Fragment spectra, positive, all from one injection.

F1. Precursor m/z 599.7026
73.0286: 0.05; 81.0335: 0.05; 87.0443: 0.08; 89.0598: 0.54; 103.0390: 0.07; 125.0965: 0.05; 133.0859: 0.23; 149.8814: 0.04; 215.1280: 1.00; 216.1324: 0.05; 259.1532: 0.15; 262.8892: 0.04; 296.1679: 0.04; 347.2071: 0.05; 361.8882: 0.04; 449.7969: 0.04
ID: Fragments with one fitting formula: 133.0859 C6H13O3+, 103.0390 C4H7O3+, 89.0598 C4H9O2+, 87.0443 C4H7O2+, 73.0286 C3H5O2+. Possible markers: 133.0859 (polyethylene glycol unit), 89.0598 (polyethylene glycol unit). No formula scored well. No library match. Retention time: 4.1 min.

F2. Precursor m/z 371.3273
77.0069: 0.05; 91.9090: 0.06; 91.9144: 0.10; 107.8496: 0.05; 268.2632: 1.00 "C17H34NO+"; 269.2658: 0.11
ID: Ion formula probably C21H43N2O3+. Confidence 0.85. Retention time: 5.6 min.

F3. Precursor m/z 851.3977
155.0701: 0.13 "C8H11O3+"; 437.1940: 1.00 "C24H30NaO6+"; 438.1972: 0.14
ID: Ion formula probably C48H60NaO12+. This scan alone may not settle the call. Confidence 0.90. Retention time: 5.6 min.

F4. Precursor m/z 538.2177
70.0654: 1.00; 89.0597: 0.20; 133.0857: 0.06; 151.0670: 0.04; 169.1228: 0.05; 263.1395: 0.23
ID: Fragments with one fitting formula: 169.1228 C10H17O2+, 89.0597 C4H9O2+, 70.0654 C4H8N+. Possible markers: 89.0597 (polyethylene glycol unit), 70.0654 (proline immonium). Tentative formulas, best first: C24H38NNaO9P+, score 0.31; C28H32N3O8+, score 0.09. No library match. Retention time: 4.3 min.

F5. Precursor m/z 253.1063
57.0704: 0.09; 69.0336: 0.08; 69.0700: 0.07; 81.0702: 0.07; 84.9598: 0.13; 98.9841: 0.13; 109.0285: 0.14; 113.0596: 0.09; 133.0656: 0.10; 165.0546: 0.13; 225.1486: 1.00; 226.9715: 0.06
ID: Fragments with one fitting formula: 113.0596 C6H9O2+, 109.0285 C6H5O2+, 81.0702 C6H9+, 69.0700 C5H9+, 69.0336 C4H5O+, 57.0704 C4H9+. No formula scored well. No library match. Retention time: 5.3 min.

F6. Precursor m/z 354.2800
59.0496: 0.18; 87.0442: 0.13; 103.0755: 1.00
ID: Fragments with one fitting formula: 103.0755 C5H11O2+, 87.0442 C4H7O2+, 59.0496 C3H7O+. No formula scored well. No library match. Retention time: 5.7 min.

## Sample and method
Source: Homo sapiens
Mass spectrometer: Q Exactive
Preparation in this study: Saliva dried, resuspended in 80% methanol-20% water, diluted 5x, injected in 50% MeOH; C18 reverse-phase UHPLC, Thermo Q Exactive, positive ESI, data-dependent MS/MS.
This injection: time: 10:00 h; extract: 80% methanol; material: saliva
Project: SEED - Saliva Dataset
